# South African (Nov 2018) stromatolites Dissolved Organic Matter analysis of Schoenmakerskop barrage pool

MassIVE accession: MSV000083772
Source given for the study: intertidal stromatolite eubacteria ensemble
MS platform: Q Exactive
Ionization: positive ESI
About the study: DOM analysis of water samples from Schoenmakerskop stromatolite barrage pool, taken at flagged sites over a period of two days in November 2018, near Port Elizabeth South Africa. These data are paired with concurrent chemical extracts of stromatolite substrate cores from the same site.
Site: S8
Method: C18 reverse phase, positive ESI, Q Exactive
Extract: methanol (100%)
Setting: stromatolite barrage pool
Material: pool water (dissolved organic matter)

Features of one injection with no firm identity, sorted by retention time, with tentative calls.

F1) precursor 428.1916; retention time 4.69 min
[411.169, 44]
[393.156, 100]
[393.115, 25]
[375.144, 70] (C20H23O7+)
[365.161, 32]
[365.120, 33]
[357.133, 29] (C20H21O6+)
[347.149, 53] (C19H23O6+)
[347.112, 25] (C18H19O7+)
[333.134, 27] (C18H21O6+)
[329.138, 38] (C19H21O5+)
[315.123, 23] (C18H19O5+)
[311.128, 21] (C19H19O4+)
[301.143, 21] (C18H21O4+)
[287.128, 22] (C17H19O4+)
[283.133, 20] (C18H19O3+)
[153.091, 28] (C9H13O2+)
[135.081, 33]
Annotation: Ion C20H30NO9+, likely [M+NH4]+ of C20H26O9; structure open.

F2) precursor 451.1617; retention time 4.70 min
[451.160, 12] (precursor)
[433.145, 5]
[405.149, 4]
[387.142, 4]
[378.153, 20] (C16H26O10+•)
[243.085, 9]
[209.152, 4]
[191.143, 28] (C13H19O+)
[173.133, 6] (C13H17+)
[149.132, 13] (C11H17+)
[137.096, 51] (C9H13O+)
[135.080, 7]
[133.101, 100]
[121.101, 9]
[109.101, 4]
[109.065, 5] (C7H9O+)
[107.086, 9] (C8H11+)
[105.070, 4]
Annotation: Tentative composition C19H31O10S+.

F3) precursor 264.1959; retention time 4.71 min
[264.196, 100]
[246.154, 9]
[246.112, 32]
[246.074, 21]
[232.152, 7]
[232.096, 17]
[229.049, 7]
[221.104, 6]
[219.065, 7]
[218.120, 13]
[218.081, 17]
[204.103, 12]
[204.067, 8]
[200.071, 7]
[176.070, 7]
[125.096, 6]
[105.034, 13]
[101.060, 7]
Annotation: Tentative composition C16H26NO2+. This scan alone may not settle the call.

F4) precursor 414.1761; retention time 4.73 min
[397.145, 52]
[379.185, 39]
[379.136, 100]
[361.165, 41]
[361.128, 62] (C19H21O7+)
[351.143, 53] (C18H23O7+)
[343.151, 30]
[343.116, 27] (C19H19O6+)
[333.169, 23]
[333.133, 71] (C18H21O6+)
[319.118, 21] (C17H19O6+)
[315.158, 23]
[315.123, 37] (C18H19O5+)
[305.138, 27] (C17H21O5+)
[289.144, 24] (C17H21O4+)
[287.128, 29] (C17H19O4+)
[273.112, 21] (C16H17O4+)
[245.116, 22]
Annotation: Ion C19H28NO9+, likely [M+NH4]+ of C19H24O9; structure open.

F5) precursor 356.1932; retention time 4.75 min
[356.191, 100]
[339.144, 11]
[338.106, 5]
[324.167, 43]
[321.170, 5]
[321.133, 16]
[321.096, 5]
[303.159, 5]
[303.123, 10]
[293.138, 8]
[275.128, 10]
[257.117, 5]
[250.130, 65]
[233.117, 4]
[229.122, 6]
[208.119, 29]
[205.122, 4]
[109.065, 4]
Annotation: Tentative composition C14H30NO9+. This scan alone may not settle the call.

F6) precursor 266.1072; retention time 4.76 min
[266.107, 58] (precursor)
[248.096, 16] (C11H14N5S+)
[231.070, 8] (C11H11N4S+)
[194.049, 2]
[182.049, 100] (C6H8N5S+ (*Nc1nc(SC)nc2nc[nH]c12))
[179.118, 8] (C10H15N2O+)
[165.023, 2]
[161.107, 4] (C10H13N2+)
[134.046, 3]
Annotation: Likely CSc1nc(NCC=C(C)CO)c2[nH]cnc2n1 (C11H15N5OS, [M+H]+). Likely class: Imidazopyrimidines.
Ranked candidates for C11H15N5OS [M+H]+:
  CSc1nc(NCC=C(C)CO)c2[nH]cnc2n1 0.80
  none of these 0.20

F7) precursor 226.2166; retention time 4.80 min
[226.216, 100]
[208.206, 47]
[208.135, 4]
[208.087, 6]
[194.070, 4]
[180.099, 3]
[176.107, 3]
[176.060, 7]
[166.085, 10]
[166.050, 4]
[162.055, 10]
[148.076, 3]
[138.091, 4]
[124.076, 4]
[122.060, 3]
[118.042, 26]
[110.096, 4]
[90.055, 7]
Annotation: Ion C14H28NO+, likely [M+H]+ of C14H27NO; structure open.

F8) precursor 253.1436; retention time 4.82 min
[253.142, 100] (precursor)
[236.128, 11]
[235.133, 50] (C14H19O3+)
[235.097, 14]
[217.122, 20] (C14H17O2+)
[207.137, 11] (C13H19O2+)
[207.102, 23] (C12H15O3+)
[195.101, 43] (C11H15O3+)
[193.122, 13] (C12H17O2+)
[189.127, 18] (C13H17O+)
[189.091, 11] (C12H13O2+)
[175.112, 16] (C12H15O+)
[161.096, 11] (C11H13O+)
[147.117, 11] (C11H15+)
[147.080, 11] (C10H11O+)
[133.101, 11]
[119.085, 11] (C9H11+)
[111.044, 11] (C6H7O2+)
Annotation: Ion C14H21O4+, likely [M+H]+ of C14H20O4; structure open.

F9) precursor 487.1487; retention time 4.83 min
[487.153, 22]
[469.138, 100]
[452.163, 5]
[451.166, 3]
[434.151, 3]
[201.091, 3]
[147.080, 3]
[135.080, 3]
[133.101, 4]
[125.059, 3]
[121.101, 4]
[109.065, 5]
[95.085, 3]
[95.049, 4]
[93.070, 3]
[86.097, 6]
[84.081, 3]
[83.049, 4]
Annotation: Precursor loses H2O to 469.138. Low-mass fragments fit 86.097 C5H12N+. Candidate ion formulas, none certain: C27H23N2O7+ (87% of fragment height); C25H24N2NaO7+ (87% of fragment height).

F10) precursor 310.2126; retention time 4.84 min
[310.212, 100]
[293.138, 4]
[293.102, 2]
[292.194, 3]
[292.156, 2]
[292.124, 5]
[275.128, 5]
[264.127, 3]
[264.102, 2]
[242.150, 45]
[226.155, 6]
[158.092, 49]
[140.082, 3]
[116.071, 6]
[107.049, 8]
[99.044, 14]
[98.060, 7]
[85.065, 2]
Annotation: Precursor loses C5H8 to 242.150. Candidate ion formulas, none certain: C16H28N3O3+ (62% of fragment height). If C16H28N3O3+: assigned ions: 242.150 C11H20N3O3+, 226.155 C11H20N3O2+, 158.092 C6H12N3O2+, 140.082 C6H10N3O+, 116.071 C5H10NO2+, 107.049 C7H7O+, 99.044 C5H7O2+, 98.060 C5H8NO+, 85.065 C5H9O+.

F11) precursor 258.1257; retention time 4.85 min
[258.126, 51] (precursor)
[241.108, 12]
[240.114, 11]
[223.132, 18]
[223.097, 10]
[205.122, 13]
[205.086, 8]
[195.102, 35]
[186.068, 11] (C9H13ClNO+)
[184.052, 9] (C9H11ClNO+)
[181.086, 12]
[177.091, 10]
[168.057, 100] (C9H11ClN+)
[153.091, 12] (C9H13O2+)
[137.096, 7] (C9H13O+)
[135.044, 9] (C8H7O2+)
[123.080, 9]
[99.044, 9] (C5H7O2+)
Annotation: Ion C13H21ClNO2+, likely [M+H]+ of C13H20ClNO2; structure open. Likely class: Benzene and substituted derivatives. This scan alone may not settle the call.
Ranked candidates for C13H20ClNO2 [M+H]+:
  CC(NC(C)(C)CO)C(O)c1ccc(Cl)cc1 0.12
  CC(NC(C)(C)CO)C(O)c1cccc(Cl)c1 0.10
  none of these 0.78

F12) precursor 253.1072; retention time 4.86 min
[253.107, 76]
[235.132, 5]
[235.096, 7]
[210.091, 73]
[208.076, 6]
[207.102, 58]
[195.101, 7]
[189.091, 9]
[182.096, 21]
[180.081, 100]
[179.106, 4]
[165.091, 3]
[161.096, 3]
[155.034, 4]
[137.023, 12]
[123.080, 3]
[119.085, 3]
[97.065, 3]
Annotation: Ion C13H17O5+, likely [M+H]+ of C13H16O5; structure open. Much of the strong signal is not assigned to this ion.

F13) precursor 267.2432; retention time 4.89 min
[267.243, 89] (precursor)
[249.149, 22]
[249.112, 32]
[231.138, 17]
[231.102, 14]
[221.116, 21]
[207.101, 18]
[203.106, 19]
[199.180, 43] (C11H23N2O+)
[189.127, 19]
[189.091, 15]
[175.112, 16]
[161.096, 19]
[135.081, 13]
[131.118, 100] (C6H15N2O+)
[114.091, 98] (C6H12NO+)
[109.065, 13] (C7H9O+)
[99.044, 16]
Annotation: Ion C16H31N2O+, likely [M+H]+ of C16H30N2O; structure open. This scan alone may not settle the call.

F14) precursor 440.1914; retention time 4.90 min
[440.190, 42] (precursor)
[423.171, 62]
[423.121, 20]
[405.156, 100]
[405.114, 25]
[387.143, 62] (C21H23O7+)
[377.162, 59]
[377.122, 24] (C19H21O8+)
[369.131, 21]
[359.149, 69] (C20H23O6+)
[345.133, 19] (C19H21O6+)
[341.138, 36] (C20H21O5+)
[331.154, 23] (C19H23O5+)
[327.124, 21]
[313.144, 28] (C19H21O4+)
[299.128, 20] (C18H19O4+)
[145.086, 28] (C7H13O3+)
[127.075, 34] (C7H11O2+)
Annotation: Ion C21H30NO9+, likely [M+NH4]+ of C21H26O9; structure open.

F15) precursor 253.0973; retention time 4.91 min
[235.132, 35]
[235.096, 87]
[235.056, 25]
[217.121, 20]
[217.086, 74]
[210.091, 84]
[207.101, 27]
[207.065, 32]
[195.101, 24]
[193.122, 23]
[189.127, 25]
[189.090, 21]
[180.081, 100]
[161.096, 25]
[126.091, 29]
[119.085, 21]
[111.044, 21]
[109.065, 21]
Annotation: Ion formula C15H13N2O2+; adduct and structure open.

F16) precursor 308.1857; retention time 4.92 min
[308.186, 100] (precursor)
[290.176, 5] (C17H24NO3+)
[290.139, 5]
[272.165, 3] (C17H22NO2+)
[264.077, 4]
[262.144, 4] (C15H20NO3+)
[248.164, 24] (C15H22NO2+)
[244.133, 5] (C15H18NO2+)
[198.031, 37]
[170.037, 5]
[169.005, 7]
[165.074, 10]
[164.070, 9] (C9H10NO2+)
[152.026, 12]
[138.091, 3] (C8H12NO+)
[128.071, 10] (C6H10NO2+)
[124.039, 5] (C6H6NO2+)
[120.081, 3] (C8H10N+)
Annotation: Tentative composition C17H26NO4+.

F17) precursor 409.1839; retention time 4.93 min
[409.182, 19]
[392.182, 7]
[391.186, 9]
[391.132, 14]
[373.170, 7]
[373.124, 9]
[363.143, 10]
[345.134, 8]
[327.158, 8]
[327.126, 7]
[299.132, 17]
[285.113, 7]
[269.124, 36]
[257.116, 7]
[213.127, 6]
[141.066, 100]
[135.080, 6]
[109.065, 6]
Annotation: Low-mass fragments fit 141.066 C6H9N2O2+, 109.065 C7H9O+.

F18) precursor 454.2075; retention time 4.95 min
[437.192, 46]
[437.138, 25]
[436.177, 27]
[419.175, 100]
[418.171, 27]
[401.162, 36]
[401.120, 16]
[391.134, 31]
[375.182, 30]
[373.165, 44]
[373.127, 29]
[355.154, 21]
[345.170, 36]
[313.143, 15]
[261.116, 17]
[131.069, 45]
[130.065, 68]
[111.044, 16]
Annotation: Ion formula C22H32NO9+; adduct and structure open.

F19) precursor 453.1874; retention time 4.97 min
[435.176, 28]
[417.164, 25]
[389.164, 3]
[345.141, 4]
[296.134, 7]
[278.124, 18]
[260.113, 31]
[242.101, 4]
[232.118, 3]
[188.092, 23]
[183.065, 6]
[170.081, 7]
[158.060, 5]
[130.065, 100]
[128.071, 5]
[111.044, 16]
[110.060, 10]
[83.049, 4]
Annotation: Precursor loses H2O to 435.176. Candidate ion formulas, none certain: C21H29N2O9+ (92% of fragment height). If right, neutral C21H28N2O9, [M+H]+. If C21H29N2O9+: fragment formulas: 435.176 C21H27N2O8+, 417.164 C21H25N2O7+, 296.134 C11H22NO8+, 278.124 C11H20NO7+, 260.113 C11H18NO6+, 188.092 C8H14NO4+, 183.065 C9H11O4+, 170.081 C8H12NO3+, 158.060 C10H8NO+, 130.065 C9H8N+, 128.071 C6H10NO2+, 111.044 C6H7O2+, 110.060 C6H8NO+.

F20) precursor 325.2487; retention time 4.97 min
[325.249, 100] (precursor)
[307.152, 16]
[307.115, 23]
[289.143, 15]
[261.110, 16]
[257.186, 47] (C13H25N2O3+)
[219.102, 18]
[189.123, 100] (C8H17N2O3+)
[172.097, 70] (C8H14NO3+)
[171.114, 16] (C8H15N2O2+)
[164.070, 16] (C9H10NO2+)
[161.096, 16] (C11H13O+)
[154.086, 36] (C8H12NO2+)
[149.096, 17] (C10H13O+)
[135.080, 15]
[109.065, 16] (C7H9O+)
[107.086, 19] (C8H11+)
[99.044, 21] (C5H7O2+)
Annotation: Ion C18H33N2O3+, likely [M+H]+ of C18H32N2O3; structure open.

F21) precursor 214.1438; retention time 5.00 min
[197.117, 100] (C11H17O3+)
[196.181, 4]
[179.107, 25] (C11H15O2+)
[161.096, 5] (C11H13O+)
[135.117, 14] (C10H15+)
[133.101, 5]
[107.086, 5] (C8H11+)
Annotation: Likely Loliolide, CC1(C)CC(O)CC2(C)OC(=O)C=C12 (C11H16O3, [M+NH4]+).
Ranked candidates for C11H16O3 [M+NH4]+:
  Loliolide, CC1(C)CC(O)CC2(C)OC(=O)C=C12 0.77
  8-hydroxy-5,5-dimethyl-4-oxatricyclo[5.2.1.02,6]decan-3-one, CC1(C)OC(=O)C2C3CC(O)C(C3)C21 0.07
  none of these 0.16

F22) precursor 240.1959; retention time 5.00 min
[240.196, 76] (precursor)
[222.222, 74]
[172.133, 56] (C9H18NO2+)
[170.117, 10] (C9H16NO2+)
[116.070, 10] (C5H10NO2+)
[104.070, 100] (C4H10NO2+)
[102.055, 3]
[98.060, 7] (C5H8NO+)
[87.044, 26] (C4H7O2+)
[86.060, 12] (C4H8NO+)
Annotation: Ion C14H26NO2+, likely [M+H]+ of C14H25NO2; structure open.
Ranked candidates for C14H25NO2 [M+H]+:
  CC(C)=CCN(CC=C(C)C)CCCC(=O)O (in silico) 0.14
  none of these 0.86

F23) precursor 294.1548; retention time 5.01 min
[277.128, 2]
[259.117, 6] (C12H19O6+)
[191.091, 27] (C8H15O5+)
[173.081, 35] (C8H13O4+)
[155.070, 35] (C8H11O3+)
[105.055, 40] (C4H9O3+)
[87.044, 100] (C4H7O2+)
Annotation: [M+NH4]+ of C12H20O7; best candidate, uncertain: 3R-[3R-(3R-Hydroxybutyryloxy)-butyryloxy)buteric acid, CC(O)CC(=O)OC(C)CC(=O)OC(C)CC(=O)O. Likely class: Carboxylic acids and derivatives.
Ranked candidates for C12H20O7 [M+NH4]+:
  3R-[3R-(3R-Hydroxybutyryloxy)-butyryloxy)buteric acid, CC(O)CC(=O)OC(C)CC(=O)OC(C)CC(=O)O 0.70
  none of these 0.30

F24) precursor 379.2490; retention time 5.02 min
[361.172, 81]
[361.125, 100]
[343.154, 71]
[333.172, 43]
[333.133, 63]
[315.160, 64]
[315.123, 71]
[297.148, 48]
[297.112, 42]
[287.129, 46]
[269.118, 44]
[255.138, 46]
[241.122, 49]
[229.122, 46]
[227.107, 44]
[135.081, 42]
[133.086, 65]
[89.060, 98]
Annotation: Reads as calcium adduct ion (CaC16H39N2O5+).

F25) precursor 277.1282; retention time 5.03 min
[191.091, 4]
[173.081, 8] (C8H13O4+)
[155.070, 12] (C8H11O3+)
[105.055, 27] (C4H9O3+)
[87.044, 100] (C4H7O2+)
Annotation: [M+H]+ of C12H20O7; best candidate, uncertain: 3R-[3R-(3R-Hydroxybutyryloxy)-butyryloxy)buteric acid, CC(O)CC(=O)OC(C)CC(=O)OC(C)CC(=O)O.
Ranked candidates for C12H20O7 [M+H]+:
  3R-[3R-(3R-Hydroxybutyryloxy)-butyryloxy)buteric acid, CC(O)CC(=O)OC(C)CC(=O)OC(C)CC(=O)O 0.54
  none of these 0.46
